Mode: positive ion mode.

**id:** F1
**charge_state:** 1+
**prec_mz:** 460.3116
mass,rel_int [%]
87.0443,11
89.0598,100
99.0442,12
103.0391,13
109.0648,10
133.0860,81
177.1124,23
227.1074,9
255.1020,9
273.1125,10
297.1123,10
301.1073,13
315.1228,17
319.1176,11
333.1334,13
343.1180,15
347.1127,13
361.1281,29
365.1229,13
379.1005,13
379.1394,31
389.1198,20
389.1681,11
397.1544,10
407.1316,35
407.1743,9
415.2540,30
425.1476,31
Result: Likely formula C20H42O10 ([M+NH4]+, ion C20H46NO10+). Retention time: 3.9 min.

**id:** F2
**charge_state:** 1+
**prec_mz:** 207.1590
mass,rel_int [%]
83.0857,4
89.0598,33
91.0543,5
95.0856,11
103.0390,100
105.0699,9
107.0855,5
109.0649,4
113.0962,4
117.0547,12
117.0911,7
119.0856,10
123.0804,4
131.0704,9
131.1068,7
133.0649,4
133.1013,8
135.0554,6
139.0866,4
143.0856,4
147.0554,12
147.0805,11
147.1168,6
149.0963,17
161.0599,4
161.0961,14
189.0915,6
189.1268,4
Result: Likely formula C10H22O4 ([M+H]+, ion C10H23O4+). (p = 0.87). Retention time: 4.0 min.
Peaks:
83.0857: C6H11+ (C4H12O4 lost)
89.0598: C4H9O2+ (C6H14O2 lost)
91.0543: C7H7+ (C3H16O4 lost)
95.0856: C7H11+ (C3H12O4 lost)
103.0390: C4H7O3+ (C6H16O lost)
105.0699: C8H9+ (C2H14O4 lost)
107.0855: C8H11+ (C2H12O4 lost)
109.0649: C7H9O+ (C3H14O3 lost)
113.0962: C7H13O+ (C3H10O3 lost)
117.0911: C6H13O2+ (C4H10O2 lost)
119.0856: C9H11+ (CH12O4 lost)
131.1068: C7H15O2+ (C3H8O2 lost)

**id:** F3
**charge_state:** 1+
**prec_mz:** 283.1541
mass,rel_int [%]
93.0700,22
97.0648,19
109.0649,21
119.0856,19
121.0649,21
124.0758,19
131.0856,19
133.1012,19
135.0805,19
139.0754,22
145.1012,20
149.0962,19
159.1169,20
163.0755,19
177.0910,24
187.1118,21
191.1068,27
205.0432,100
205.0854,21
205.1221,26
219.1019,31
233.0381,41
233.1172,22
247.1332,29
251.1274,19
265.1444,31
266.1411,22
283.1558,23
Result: Composition C15H23O5+; not identified further. (p = 1.00). Retention time: 4.5 min.
Peaks:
93.0700: C7H9+ (C8H14O5 lost)
97.0648: C6H9O+ (C9H14O4 lost)
109.0649: C7H9O+ (C8H14O4 lost)
119.0856: C9H11+ (C6H12O5 lost)
121.0649: C8H9O+ (C7H14O4 lost)
131.0856: C10H11+ (C5H12O5 lost)
133.1012: C10H13+ (C5H10O5 lost)
135.0805: C9H11O+ (C6H12O4 lost)
139.0754: C8H11O2+ (C7H12O3 lost)
145.1012: C11H13+ (C4H10O5 lost)
149.0962: C10H13O+ (C5H10O4 lost)
159.1169: C12H15+ (C3H8O5 lost)
163.0755: C10H11O2+ (C5H12O3 lost)
177.0910: C11H13O2+ (C4H10O3 lost)
187.1118: C13H15O+ (C2H8O4 lost)
191.1068: C12H15O2+ (C3H8O3 lost)
205.0854: C12H13O3+ (C3H10O2 lost)
205.1221: C13H17O2+ (C2H6O3 lost)
219.1019: C13H15O3+ (C2H8O2 lost)
233.1172: C14H17O3+ (CH6O2 lost)
247.1332: C15H19O3+ (2 H2O lost)
251.1274: C14H19O4+ (CH4O lost)
265.1444: C15H21O4+ (H2O lost)
283.1558: precursor

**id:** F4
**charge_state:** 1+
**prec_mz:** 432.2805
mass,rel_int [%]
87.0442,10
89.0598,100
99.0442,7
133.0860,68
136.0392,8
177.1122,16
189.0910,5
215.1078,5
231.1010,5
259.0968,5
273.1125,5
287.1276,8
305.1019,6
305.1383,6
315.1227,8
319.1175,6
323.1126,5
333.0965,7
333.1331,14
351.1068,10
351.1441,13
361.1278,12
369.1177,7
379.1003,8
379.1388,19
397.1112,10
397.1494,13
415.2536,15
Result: Likely Nonaethylene glycol, OCCOCCOCCOCCOCCOCCOCCOCCOCCO or a close isomer (C18H38O10, [M+NH4]+). (p = 0.83). Retention time: 4.0 min.
Structure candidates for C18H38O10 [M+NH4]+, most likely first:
0.46 Nonaethylene glycol, OCCOCCOCCOCCOCCOCCOCCOCCOCCO
0.54 something else
Peaks:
87.0442: C4H7O2+
89.0598: C4H9O2+
99.0442: C5H7O2+
133.0860: C6H13O3+
177.1122: C8H17O4+
189.0910: C12H13O2+
231.1010: C14H15O3+
415.2536: C18H39O10+ (NH3 lost)

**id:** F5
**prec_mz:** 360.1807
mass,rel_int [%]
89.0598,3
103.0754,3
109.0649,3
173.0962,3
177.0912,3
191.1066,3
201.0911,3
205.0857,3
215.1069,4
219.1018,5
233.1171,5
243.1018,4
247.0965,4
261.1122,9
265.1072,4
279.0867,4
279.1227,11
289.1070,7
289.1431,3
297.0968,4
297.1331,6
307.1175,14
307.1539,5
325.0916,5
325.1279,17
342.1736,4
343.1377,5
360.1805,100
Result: Small ions: 109.0649 C7H9O+, 103.0754 C5H11O2+, 89.0598 C4H9O2+. Often a marker: 89.0598 (polyethylene glycol unit); isomers are possible. Retention time: 4.0 min.

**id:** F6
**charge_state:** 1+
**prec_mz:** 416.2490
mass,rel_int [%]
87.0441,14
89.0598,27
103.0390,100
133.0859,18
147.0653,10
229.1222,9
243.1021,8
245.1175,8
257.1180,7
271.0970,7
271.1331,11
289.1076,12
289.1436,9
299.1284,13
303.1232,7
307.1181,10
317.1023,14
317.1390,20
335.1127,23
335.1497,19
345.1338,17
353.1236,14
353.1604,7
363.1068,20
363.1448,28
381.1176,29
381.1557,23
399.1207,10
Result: Tentatively COC(=O)COCCOCCOCCOCCOCCOCCOCCO or a related isomer (C17H34O10, [M+NH4]+). Much of the strong signal is not assigned to this ion. Retention time: 4.2 min.

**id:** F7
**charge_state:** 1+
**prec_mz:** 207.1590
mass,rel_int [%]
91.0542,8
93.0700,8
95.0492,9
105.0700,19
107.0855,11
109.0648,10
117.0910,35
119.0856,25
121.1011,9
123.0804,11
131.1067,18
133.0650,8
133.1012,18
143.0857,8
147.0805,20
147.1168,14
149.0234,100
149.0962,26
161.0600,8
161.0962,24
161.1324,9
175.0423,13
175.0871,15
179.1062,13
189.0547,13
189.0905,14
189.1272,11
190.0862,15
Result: Composition C10H23O4+; not identified further. This scan alone may not settle the call. Much of the strong signal is not assigned to this ion. Retention time: 4.5 min.

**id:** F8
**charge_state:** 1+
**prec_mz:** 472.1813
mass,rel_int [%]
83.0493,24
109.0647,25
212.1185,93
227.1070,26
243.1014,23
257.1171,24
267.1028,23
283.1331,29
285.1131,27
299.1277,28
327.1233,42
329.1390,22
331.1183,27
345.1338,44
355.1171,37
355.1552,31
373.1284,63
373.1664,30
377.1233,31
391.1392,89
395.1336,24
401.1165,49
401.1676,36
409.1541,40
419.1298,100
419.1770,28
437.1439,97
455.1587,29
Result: Composition C21H30NO11+; not identified further. (p = 1.00). Retention time: 4.1 min.
Peaks:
83.0493: C5H7O+
109.0647: C7H9O+
227.1070: C15H15O2+
243.1014: C15H15O3+
257.1171: C16H17O3+
283.1331: C18H19O3+ (C3H11NO8 lost)
299.1277: C18H19O4+ (C3H11NO7 lost)
327.1233: C19H19O5+ (C2H11NO6 lost)
329.1390: C19H21O5+ (C2H9NO6 lost)
331.1183: C18H19O6+ (C3H11NO5 lost)
345.1338: C19H21O6+ (C2H9NO5 lost)
355.1171: C20H19O6+ (CH11NO5 lost)
373.1284: C20H21O7+ (CH9NO4 lost)
377.1233: C19H21O8+ (C2H9NO3 lost)
391.1392: C20H23O8+ (CH7NO3 lost)
395.1336: C19H23O9+ (C2H7NO2 lost)
401.1676: C18H27NO9+•
437.1439: C21H25O10+ (H2O + NH3 lost)

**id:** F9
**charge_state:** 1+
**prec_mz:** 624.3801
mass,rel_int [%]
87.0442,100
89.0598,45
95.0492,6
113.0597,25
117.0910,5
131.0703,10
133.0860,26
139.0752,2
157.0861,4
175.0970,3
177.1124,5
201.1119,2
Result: Ion formula probably C26H58NO15+. This ion alone may not settle the call. (p = 0.90). Retention time: 4.4 min.
Peaks:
87.0442: C4H7O2+
89.0598: C4H9O2+
95.0492: C6H7O+
113.0597: C6H9O2+
117.0910: C6H13O2+
131.0703: C6H11O3+
133.0860: C6H13O3+
157.0861: C8H13O3+
177.1124: C8H17O4+

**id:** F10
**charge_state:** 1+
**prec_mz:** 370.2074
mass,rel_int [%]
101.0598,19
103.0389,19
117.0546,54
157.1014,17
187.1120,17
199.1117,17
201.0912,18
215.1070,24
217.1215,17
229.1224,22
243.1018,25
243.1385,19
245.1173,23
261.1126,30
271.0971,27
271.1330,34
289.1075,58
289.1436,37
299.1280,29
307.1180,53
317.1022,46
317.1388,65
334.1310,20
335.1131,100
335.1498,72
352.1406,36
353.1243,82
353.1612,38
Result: Small ions: 157.1014 C12H13+, 117.0546 C5H9O3+, 103.0389 C4H7O3+, 101.0598 C5H9O2+. Retention time: 3.9 min.

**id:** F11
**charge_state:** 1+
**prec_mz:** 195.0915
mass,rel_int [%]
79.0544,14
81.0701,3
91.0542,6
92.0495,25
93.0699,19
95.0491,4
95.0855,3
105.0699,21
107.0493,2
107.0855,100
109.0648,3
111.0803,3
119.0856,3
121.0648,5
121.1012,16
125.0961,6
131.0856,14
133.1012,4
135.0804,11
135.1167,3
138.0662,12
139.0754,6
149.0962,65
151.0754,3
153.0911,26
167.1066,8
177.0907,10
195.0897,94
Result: Small ions: 131.0856 C10H11+, 107.0855 C8H11+, 91.0542 C7H7+. Retention time: 4.1 min.

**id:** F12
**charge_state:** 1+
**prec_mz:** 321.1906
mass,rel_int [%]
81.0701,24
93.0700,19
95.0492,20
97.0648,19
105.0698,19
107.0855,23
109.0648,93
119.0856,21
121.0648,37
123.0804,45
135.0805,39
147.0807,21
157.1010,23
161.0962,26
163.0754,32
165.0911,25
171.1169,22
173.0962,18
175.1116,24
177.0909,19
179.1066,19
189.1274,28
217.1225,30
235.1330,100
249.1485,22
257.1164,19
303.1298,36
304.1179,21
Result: Ranked ion formulas (unconfirmed): C15H29O7+ (score 0.78, explains 91%). The first would be C15H28O7 as [M+H]+. Under C15H29O7+: fragments: 249.1485 C15H21O3+, 235.1330 C14H19O3+, 217.1225 C14H17O2+, 189.1274 C13H17O+, 175.1116 C12H15O+, 173.0962 C12H13O+, 171.1169 C13H15+, 165.0911 C10H13O2+, 163.0754 C10H11O2+, 161.0962 C11H13O+, 157.1010 C12H13+, 147.0807 C10H11O+, 135.0805 C9H11O+, 123.0804 C8H11O+, 121.0648 C8H9O+, 119.0856 C9H11+, 109.0648 C7H9O+, 107.0855 C8H11+, 105.0698 C8H9+, 97.0648 C6H9O+, 95.0492 C6H7O+, 93.0700 C7H9+, 81.0701 C6H9+. Retention time: 4.2 min.

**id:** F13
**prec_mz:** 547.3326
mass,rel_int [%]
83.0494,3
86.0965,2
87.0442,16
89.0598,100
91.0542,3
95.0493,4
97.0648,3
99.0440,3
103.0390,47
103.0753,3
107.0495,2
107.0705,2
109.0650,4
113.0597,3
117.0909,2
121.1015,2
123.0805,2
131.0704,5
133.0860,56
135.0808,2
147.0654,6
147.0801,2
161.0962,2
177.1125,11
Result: [M+H]+ of C24H50O13, probably dodecaethylene glycol, OCCOCCOCCOCCOCCOCCOCCOCCOCCOCCOCCOCCO. (p = 0.84). Retention time: 4.5 min.
Structure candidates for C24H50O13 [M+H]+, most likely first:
0.84 dodecaethylene glycol, OCCOCCOCCOCCOCCOCCOCCOCCOCCOCCOCCOCCO
0.16 something else
Peaks:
87.0442: C4H7O2+
89.0598: C4H9O2+
95.0493: C6H7O+
103.0390: C4H7O3+
131.0704: C6H11O3+
133.0860: C6H13O3+
147.0654: C6H11O4+
177.1125: C8H17O4+

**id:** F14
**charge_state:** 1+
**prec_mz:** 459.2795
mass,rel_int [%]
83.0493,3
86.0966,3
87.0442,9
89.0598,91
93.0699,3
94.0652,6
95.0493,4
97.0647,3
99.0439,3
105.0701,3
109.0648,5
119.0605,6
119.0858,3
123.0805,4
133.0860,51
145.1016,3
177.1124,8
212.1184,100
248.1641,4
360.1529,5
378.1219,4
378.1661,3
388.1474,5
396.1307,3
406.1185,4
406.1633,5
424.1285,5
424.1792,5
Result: Composition C20H43O11+; not identified further. Likely class: Organooxygen compounds. (p = 0.98). Retention time: 4.1 min.
Peaks:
87.0442: C4H7O2+
89.0598: C4H9O2+
95.0493: C6H7O+
109.0648: C7H9O+
133.0860: C6H13O3+
177.1124: C8H17O4+

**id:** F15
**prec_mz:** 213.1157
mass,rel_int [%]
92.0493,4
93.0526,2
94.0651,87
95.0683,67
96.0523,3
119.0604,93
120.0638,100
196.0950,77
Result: Small ions: 94.0651 C6H8N+. Retention time: 4.0 min.

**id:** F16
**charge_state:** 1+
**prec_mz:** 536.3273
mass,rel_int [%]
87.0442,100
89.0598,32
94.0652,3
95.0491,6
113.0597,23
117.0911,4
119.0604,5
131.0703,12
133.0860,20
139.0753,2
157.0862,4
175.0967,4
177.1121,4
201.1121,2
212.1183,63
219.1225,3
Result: Likely formula C22H46O13 ([M+NH4]+, ion C22H50NO13+). (p = 0.81). Retention time: 4.1 min.
Peaks:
87.0442: C4H7O2+
89.0598: C4H9O2+
95.0491: C6H7O+
113.0597: C6H9O2+
117.0911: C6H13O2+
131.0703: C6H11O3+
133.0860: C6H13O3+
157.0862: C8H13O3+
177.1121: C8H17O4+

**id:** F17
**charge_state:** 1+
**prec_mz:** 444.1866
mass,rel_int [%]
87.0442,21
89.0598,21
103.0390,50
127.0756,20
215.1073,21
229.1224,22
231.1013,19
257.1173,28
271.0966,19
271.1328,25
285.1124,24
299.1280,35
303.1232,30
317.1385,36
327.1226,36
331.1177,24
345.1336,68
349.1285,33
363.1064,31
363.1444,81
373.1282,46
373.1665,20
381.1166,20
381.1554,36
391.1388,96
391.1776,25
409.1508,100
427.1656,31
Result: Likely formula C20H26O10 ([M+NH4]+, ion C20H30NO10+). (p = 0.96). Retention time: 4.5 min.
Peaks:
87.0442: C4H7O2+
89.0598: C4H9O2+
103.0390: C4H7O3+
127.0756: C7H11O2+
215.1073: C14H15O2+
229.1224: C15H17O2+
231.1013: C14H15O3+
271.1328: C17H19O3+ (C3H11NO7 lost)
285.1124: C17H17O4+ (C3H13NO6 lost)
299.1280: C18H19O4+ (C2H11NO6 lost)
303.1232: C17H19O5+ (C3H11NO5 lost)
317.1385: C18H21O5+ (C2H9NO5 lost)
327.1226: C19H19O5+ (CH11NO5 lost)
331.1177: C18H19O6+ (C2H11NO4 lost)
345.1336: C19H21O6+ (CH9NO4 lost)
349.1285: C18H21O7+ (C2H9NO3 lost)
363.1444: C19H23O7+ (CH7NO3 lost)
373.1282: C20H21O7+ (H9NO3 lost)
381.1554: C19H25O8+ (CH5NO2 lost)
391.1388: C20H23O8+ (2 H2O + NH3 lost)

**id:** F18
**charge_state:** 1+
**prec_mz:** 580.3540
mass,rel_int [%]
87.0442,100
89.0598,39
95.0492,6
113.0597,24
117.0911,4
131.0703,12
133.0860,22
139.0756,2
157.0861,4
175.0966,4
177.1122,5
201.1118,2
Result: Ion formula probably C24H54NO14+. (p = 0.66). Retention time: 4.2 min.
Structure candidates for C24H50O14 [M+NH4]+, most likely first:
0.20 OCCOCCOCCOCCOCCOCCOCCOCCOCCOCCOCCOCCOO
0.04 OCCOCCOCCOCCOCCOCCOOCCOCCOCCOCCOCCOCCO
0.76 something else
Peaks:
87.0442: C4H7O2+
89.0598: C4H9O2+
95.0492: C6H7O+
113.0597: C6H9O2+
117.0911: C6H13O2+
131.0703: C6H11O3+
133.0860: C6H13O3+
157.0861: C8H13O3+
177.1122: C8H17O4+

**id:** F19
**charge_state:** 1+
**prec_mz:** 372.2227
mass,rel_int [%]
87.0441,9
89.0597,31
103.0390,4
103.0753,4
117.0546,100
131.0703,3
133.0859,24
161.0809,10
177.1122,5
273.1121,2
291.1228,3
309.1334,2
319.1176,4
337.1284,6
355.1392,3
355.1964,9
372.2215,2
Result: [M+NH4]+ of C15H30O9, probably COC(=O)COCCOCCOCCOCCOCCOCCO. (p = 0.73). Retention time: 4.1 min.
Structure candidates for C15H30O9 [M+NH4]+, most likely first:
0.73 COC(=O)COCCOCCOCCOCCOCCOCCO
0.05 O=C(O)CCOCCOCCOCCOCCOCCOCCO
0.22 something else
Peaks:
87.0441: C4H7O2+
89.0597: C4H9O2+
103.0390: C4H7O3+
117.0546: C5H9O3+
133.0859: C6H13O3+
161.0809: C7H13O4+
177.1122: C8H17O4+ (C7H17NO5 lost)
355.1964: C15H31O9+ (NH3 lost)
372.2215: precursor

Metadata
Source given for the study: environmental samples
MS platform: Q Exactive
Study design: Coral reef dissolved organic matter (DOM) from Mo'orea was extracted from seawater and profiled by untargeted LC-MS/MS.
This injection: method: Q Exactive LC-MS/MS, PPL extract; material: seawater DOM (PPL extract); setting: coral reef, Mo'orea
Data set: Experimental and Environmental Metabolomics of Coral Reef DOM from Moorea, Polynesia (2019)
